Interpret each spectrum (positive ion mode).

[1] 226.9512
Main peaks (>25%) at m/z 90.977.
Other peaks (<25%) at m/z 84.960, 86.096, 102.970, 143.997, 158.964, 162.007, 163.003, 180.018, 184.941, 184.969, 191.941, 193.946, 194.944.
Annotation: Likely inorganic or metal-containing ion. (p = 0.80). Retention 6.0 min.

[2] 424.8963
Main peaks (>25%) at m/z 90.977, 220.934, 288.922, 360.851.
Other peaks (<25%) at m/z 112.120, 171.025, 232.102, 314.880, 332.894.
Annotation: Likely inorganic or metal-containing ion. A better scan would help confirm this. (p = 0.78). Retention 6.0 min.

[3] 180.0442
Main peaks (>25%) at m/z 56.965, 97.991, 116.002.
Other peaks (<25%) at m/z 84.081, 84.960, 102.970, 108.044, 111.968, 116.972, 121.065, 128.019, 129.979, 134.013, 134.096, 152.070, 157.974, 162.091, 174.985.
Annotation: Reads as calcium adduct ion (CaC6H10N3O+). (p = 0.59). Retention 6.2 min.

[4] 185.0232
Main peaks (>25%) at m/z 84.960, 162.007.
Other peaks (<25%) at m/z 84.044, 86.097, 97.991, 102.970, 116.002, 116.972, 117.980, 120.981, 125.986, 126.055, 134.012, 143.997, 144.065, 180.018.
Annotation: Reads as calcium adduct ion (CaC5H9N2O3+). (p = 0.93). Retention 6.1 min.

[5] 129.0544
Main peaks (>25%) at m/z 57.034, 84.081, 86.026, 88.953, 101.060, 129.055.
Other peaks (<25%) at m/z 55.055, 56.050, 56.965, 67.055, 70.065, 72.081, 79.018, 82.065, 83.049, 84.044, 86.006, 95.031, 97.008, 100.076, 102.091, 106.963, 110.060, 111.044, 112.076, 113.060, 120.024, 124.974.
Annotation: Mass differences fit CO to 101.060, CH2O2 to 83.049, C2H2O3 to 55.055. By mass alone: 111.044 C6H7O2+, 101.060 C5H9O2+, 84.044 C4H6NO+, 83.049 C5H7O+, 67.055 C5H7+, 57.034 C3H5O+, 56.050 C3H6N+, 55.055 C4H7+. Retention 6.2 min.

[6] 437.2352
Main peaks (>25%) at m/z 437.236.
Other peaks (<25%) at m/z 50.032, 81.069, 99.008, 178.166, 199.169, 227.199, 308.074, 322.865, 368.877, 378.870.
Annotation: Composition C18H38NaO10+; not identified further. This ion alone may not settle the call. Retention 6.1 min.

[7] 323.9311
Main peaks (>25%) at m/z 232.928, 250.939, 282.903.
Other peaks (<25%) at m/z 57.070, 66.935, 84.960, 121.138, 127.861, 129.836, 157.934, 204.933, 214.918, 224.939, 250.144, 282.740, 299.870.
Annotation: Likely inorganic or metal-containing ion. (p = 0.80). Retention 6.2 min.

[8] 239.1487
Main peaks (>25%) at m/z 89.060 [C4H9O2+ from *CCOCCO], 133.086 [C6H13O3+ from *CCOCCOCCO].
Other peaks (<25%) at m/z 84.960, 102.970, 107.070 [C4H11O3+ from *OCCOCCO], 151.096, 177.112, 198.001, 206.966, 216.012, 216.950, 234.961, 239.148 [C10H23O6+ (precursor)].
Annotation: Likely pentaethylene glycol, OCCOCCOCCOCCOCCO (C10H22O6, [M+H]+). (p = 0.87). Retention 6.1 min.
Structure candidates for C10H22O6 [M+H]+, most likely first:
0.87 pentaethylene glycol, OCCOCCOCCOCCOCCO
0.13 something else

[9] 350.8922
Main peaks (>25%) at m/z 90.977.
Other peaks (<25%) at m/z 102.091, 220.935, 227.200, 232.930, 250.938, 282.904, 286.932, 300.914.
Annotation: Likely inorganic or metal-containing ion. (p = 0.80). Retention 6.1 min.

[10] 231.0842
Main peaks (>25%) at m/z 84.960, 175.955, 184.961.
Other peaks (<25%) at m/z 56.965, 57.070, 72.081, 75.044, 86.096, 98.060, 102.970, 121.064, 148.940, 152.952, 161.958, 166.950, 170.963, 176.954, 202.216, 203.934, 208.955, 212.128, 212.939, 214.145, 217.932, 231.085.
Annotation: By mass alone: 75.044 C3H7O2+, 72.081 C4H10N+. Retention 6.1 min.

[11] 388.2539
Main peaks (>25%) at m/z 89.060 [C4H9O2+ from *CCOCCO], 133.086 [C6H13O3+ from *CCOCCOCCO].
Other peaks (<25%) at m/z 87.044, 177.112 [C8H17O4+ from *CCOCCOCCOCCO], 221.139, 318.904, 346.900, 364.910, 371.228 [C16H35O9+].
Annotation: Likely Octaethylene glycol, OCCOCCOCCOCCOCCOCCOCCOCCO (C16H34O9, [M+NH4]+). Class: Organooxygen compounds. (p = 0.89). Retention 6.2 min.
Structure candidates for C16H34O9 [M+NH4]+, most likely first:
0.89 Octaethylene glycol, OCCOCCOCCOCCOCCOCCOCCOCCO
0.11 something else

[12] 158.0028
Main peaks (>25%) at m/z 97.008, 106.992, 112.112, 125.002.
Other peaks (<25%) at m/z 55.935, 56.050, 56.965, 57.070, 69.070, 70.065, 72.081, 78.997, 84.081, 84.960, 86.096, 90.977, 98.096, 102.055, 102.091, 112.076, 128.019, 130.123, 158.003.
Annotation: No confident match or formula. Retention 6.2 min.

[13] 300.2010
Main peaks (>25%) at m/z 89.060 [C4H9O2+ from *CCOCCO], 133.086 [C6H13O3+ from *CCOCCOCCO], 283.174 [C12H27O7+].
Other peaks (<25%) at m/z 84.960, 107.070, 177.112, 202.954, 204.933, 208.926, 218.910, 222.944, 236.921, 248.940, 254.931, 276.953.
Annotation: Likely Hexaethylene glycol, OCCOCCOCCOCCOCCOCCO (C12H26O7, [M+NH4]+). (p = 0.80). Retention 6.0 min.
Structure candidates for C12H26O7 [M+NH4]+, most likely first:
0.80 Hexaethylene glycol, OCCOCCOCCOCCOCCOCCO
0.20 something else

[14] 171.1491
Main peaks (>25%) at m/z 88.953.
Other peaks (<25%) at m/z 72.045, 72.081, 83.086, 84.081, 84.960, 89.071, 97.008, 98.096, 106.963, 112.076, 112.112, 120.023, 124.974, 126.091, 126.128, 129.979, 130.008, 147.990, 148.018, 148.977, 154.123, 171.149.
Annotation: Best ion formula, uncertain: C9H19N2O+. Much of the strong signal is not assigned to this ion. Retention 6.0 min.

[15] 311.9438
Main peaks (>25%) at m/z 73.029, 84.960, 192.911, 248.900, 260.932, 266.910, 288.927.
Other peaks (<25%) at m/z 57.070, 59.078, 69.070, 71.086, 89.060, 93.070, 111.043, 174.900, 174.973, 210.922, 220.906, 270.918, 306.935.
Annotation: Likely inorganic or metal-containing ion. (p = 0.80). Retention 5.9 min.

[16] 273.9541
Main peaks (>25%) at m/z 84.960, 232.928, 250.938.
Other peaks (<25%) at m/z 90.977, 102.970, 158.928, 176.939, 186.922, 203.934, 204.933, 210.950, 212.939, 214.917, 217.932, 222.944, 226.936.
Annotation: Likely inorganic or metal-containing ion. (p = 0.80). Retention 6.0 min.

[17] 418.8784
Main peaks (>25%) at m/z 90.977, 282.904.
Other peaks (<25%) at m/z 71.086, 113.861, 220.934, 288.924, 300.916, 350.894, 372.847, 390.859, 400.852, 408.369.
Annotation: Likely inorganic or metal-containing ion. (p = 0.80). Retention 6.1 min.

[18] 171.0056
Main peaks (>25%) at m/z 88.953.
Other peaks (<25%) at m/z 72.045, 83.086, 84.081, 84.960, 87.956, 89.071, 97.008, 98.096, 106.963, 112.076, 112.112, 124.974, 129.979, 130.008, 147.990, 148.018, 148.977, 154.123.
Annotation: No annotation. Retention 6.0 min.

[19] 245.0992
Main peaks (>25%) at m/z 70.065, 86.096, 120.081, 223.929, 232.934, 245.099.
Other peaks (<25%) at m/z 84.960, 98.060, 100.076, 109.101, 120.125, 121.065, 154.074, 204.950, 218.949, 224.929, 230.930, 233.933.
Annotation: By mass alone: 121.065 C8H9O+, 120.081 C8H10N+, 98.060 C5H8NO+, 86.096 C5H12N+, 70.065 C4H8N+. Often a marker: 120.081 (phenylalanine immonium), 86.096 (leucine or isoleucine immonium), 70.065 (proline immonium); isomers are possible. Retention 6.1 min.

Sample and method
Acquired on: Q Exactive
Study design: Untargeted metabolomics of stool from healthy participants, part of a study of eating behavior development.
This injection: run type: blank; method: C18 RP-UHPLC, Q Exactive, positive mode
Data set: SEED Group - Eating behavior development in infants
